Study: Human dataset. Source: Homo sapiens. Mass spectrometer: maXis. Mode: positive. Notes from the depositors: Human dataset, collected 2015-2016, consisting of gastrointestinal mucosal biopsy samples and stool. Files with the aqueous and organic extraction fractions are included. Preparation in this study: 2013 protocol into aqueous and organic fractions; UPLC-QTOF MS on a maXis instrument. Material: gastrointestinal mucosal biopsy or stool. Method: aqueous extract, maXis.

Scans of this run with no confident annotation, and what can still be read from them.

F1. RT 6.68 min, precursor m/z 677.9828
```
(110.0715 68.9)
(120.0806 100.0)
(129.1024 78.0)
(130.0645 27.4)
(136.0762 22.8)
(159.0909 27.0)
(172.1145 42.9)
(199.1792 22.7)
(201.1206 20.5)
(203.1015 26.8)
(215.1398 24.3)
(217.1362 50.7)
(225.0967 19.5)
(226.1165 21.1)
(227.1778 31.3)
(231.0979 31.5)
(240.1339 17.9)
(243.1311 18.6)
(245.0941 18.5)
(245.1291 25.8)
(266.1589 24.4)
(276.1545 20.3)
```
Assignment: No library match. No confident formula. Fragments with one fitting formula: 159.0909 C10H11N2+, 136.0762 C8H10NO+, 130.0645 C9H8N+, 120.0806 C8H10N+.

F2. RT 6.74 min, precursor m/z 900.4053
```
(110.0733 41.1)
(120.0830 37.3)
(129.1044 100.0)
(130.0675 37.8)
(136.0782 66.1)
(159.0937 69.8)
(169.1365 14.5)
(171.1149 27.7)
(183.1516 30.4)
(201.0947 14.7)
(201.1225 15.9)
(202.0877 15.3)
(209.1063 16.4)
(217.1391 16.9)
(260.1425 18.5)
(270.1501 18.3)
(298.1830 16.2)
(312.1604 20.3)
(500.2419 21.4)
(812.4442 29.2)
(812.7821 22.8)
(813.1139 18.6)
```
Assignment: Best ion formula, uncertain: C45H58N9O9S+.
Structure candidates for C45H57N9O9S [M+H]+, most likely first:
0.23 CC(O)C1NC(=O)C(CCCCN)NC(=O)C(Cc2c[nH]c3ccccc23)NC(=O)C(Cc2ccccc2)NC(=O)C(NC(=O)C(N)Cc2ccccc2)CSCC(C(=O)O)NC1=O
0.77 something else
Peak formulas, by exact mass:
m/z 812.4442 C43H58N9O7+ (C2O2S lost)
m/z 217.1391 C7H17N6O2+
m/z 201.1225 C9H17N2O3+
m/z 171.1149 C13H15+
m/z 159.0937 C7H15N2S+
m/z 136.0782 C5H14NOS+
m/z 130.0675 C6H12NS+
m/z 120.0830 C5H14NS+

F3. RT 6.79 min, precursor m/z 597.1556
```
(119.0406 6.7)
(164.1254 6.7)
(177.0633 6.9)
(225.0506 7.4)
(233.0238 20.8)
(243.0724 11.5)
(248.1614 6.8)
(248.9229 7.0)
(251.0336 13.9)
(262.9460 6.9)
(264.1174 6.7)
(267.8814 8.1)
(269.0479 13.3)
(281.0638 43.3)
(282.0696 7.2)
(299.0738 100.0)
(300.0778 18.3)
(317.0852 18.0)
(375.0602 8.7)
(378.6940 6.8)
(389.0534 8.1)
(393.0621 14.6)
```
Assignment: Best ion formula, uncertain: C28H30NaO13+.
Peak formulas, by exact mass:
m/z 243.0724 C7H15O9+
m/z 225.0506 C12H10NaO3+
